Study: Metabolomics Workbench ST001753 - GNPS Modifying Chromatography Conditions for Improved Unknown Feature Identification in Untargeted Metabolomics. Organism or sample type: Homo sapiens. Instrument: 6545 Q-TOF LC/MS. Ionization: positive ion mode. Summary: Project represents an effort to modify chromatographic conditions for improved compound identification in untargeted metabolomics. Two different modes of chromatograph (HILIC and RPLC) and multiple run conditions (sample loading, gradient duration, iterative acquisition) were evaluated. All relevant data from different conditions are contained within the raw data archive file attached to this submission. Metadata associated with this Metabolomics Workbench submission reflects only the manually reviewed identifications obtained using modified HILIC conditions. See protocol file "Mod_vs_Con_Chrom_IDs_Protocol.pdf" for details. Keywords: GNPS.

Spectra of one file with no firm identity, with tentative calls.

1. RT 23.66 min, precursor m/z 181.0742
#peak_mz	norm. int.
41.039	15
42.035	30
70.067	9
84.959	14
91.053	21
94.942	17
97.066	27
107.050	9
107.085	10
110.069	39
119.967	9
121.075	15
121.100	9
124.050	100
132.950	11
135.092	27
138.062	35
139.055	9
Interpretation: Fragments with one fitting formula: 107.085 C8H11+, 91.053 C7H7+, 41.039 C3H5+. Commonly read as 91.053 (benzyl or tropylium), though other structures fit.

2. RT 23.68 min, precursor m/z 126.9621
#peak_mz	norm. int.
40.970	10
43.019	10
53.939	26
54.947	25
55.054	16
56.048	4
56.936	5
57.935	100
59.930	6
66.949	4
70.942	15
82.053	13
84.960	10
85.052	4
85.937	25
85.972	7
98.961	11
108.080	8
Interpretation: Reads as inorganic or metal-containing ion.

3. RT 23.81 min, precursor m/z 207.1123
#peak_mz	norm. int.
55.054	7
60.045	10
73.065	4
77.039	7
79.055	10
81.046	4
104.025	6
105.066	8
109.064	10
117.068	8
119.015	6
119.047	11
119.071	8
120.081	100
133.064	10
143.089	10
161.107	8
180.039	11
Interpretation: Ion C11H15N2O2+, likely [M+H]+ of C11H14N2O2; structure open.
Peak assignments: 55.054: C4H7+; 60.045: C2H6NO+; 77.039: C6H5+; 79.055: C6H7+; 105.066: C3H9N2O2+; 109.064: C7H9O+; 120.081: C8H10N+; 133.064: C9H9O+; 161.107: C10H13N2+

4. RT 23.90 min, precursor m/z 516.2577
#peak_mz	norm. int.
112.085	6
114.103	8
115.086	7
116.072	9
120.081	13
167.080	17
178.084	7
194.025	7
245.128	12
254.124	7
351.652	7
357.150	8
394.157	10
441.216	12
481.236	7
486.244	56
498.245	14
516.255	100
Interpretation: Fragments with one fitting formula: 120.081 C8H10N+, 115.086 C5H11N2O+. Commonly read as 120.081 (phenylalanine immonium), though other structures fit.

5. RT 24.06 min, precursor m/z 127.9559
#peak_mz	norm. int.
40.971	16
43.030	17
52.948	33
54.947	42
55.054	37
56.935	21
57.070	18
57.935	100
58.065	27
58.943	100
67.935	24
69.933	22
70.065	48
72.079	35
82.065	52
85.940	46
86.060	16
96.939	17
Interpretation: Precursor loses C2H4O2 to 67.935.

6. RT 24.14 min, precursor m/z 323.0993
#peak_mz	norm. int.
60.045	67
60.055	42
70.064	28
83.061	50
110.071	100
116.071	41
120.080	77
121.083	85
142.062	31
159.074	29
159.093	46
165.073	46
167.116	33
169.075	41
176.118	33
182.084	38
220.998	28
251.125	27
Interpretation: Fragments with one fitting formula: 116.071 C5H10NO2+, 110.071 C5H8N3+, 83.061 C4H7N2+, 70.064 C4H8N+. Commonly read as 110.071 (histidine immonium), 70.064 (proline immonium), though other structures fit.

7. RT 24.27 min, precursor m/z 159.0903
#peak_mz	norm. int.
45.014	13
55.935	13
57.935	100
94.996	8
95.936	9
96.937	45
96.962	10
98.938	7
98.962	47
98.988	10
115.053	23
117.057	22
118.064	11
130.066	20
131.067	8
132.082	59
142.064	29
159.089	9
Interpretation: Precursor loses NH3 to 142.064. Fragments with one fitting formula: 142.064 C10H8N+, 130.066 C9H8N+, 118.064 C8H8N+. Commonly read as 130.066 (indole methylene), though other structures fit.

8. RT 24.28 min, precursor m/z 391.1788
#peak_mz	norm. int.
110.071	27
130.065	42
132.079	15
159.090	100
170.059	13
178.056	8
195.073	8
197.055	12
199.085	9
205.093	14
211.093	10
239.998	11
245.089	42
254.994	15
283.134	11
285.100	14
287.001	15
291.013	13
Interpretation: Best ion formula, uncertain: C19H27N4O3S+.
Possible structures for C19H26N4O3S [M+H]+ (probability): 13% CC(C)CC(NC(=O)CS)C(=O)NC(Cc1c[nH]c2ccccc12)C(N)=O; 4% CCC(C)C(NC(=O)CS)C(=O)NC(Cc1c[nH]c2ccccc12)C(N)=O; 3% CC(C)CC(NC(=O)C(Cc1c[nH]c2ccccc12)NC(=O)CS)C(N)=O; 80% something else
Peak assignments: 110.071: C5H8N3+; 130.065: C9H8N+; 159.090: C10H11N2+; 199.085: C4H15N4O3S+; 285.100: C11H17N4O3S+

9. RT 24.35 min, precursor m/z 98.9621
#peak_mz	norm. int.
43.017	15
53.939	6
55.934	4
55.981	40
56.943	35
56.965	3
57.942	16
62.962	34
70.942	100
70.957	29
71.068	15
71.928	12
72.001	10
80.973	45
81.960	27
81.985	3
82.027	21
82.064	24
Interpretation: Reads as inorganic or metal-containing ion.

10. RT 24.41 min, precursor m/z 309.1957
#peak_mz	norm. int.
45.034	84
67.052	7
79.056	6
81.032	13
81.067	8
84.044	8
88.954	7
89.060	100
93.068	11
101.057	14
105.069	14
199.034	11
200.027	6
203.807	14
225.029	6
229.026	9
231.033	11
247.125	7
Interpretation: Fragments with one fitting formula: 89.060 C4H9O2+, 84.044 C4H6NO+, 45.034 C2H5O+. Commonly read as 89.060 (polyethylene glycol unit), though other structures fit.

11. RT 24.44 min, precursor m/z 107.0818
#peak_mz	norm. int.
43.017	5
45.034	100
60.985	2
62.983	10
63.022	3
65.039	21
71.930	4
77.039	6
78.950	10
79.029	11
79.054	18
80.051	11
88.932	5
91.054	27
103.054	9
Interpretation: Fragments with one fitting formula: 45.034 C2H5O+.

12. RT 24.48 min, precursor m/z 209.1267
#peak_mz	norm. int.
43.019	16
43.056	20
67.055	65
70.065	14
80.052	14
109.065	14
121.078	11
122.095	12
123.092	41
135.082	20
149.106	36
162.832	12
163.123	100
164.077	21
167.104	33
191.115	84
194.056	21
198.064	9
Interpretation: Best ion formula, uncertain: C11H17N2O2+. This spectrum alone may not be enough to confirm it.
Peak assignments: 67.055: C5H7+; 70.065: C4H8N+; 109.065: C7H9O+; 123.092: C7H11N2+; 149.106: C9H13N2+; 163.123: C10H15N2+

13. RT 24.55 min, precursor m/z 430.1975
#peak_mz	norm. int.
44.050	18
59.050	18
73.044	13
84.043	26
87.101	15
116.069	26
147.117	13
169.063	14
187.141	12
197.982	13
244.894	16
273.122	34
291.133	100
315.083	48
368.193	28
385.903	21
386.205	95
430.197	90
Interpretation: Fragments with one fitting formula: 147.117 C11H15+, 59.050 C3H7O+.

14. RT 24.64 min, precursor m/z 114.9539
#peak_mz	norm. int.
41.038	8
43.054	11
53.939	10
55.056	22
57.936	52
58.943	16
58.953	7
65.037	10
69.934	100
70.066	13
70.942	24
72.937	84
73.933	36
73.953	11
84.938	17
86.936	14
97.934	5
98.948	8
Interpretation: Reads as inorganic or metal-containing ion.

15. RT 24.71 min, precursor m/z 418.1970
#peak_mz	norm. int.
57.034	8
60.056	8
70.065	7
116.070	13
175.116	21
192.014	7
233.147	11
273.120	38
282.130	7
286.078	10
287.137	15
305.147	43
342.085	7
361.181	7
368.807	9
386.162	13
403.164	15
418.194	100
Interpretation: Fragments with one fitting formula: 116.070 C5H10NO2+, 70.065 C4H8N+, 57.034 C3H5O+. Commonly read as 70.065 (proline immonium), though other structures fit.
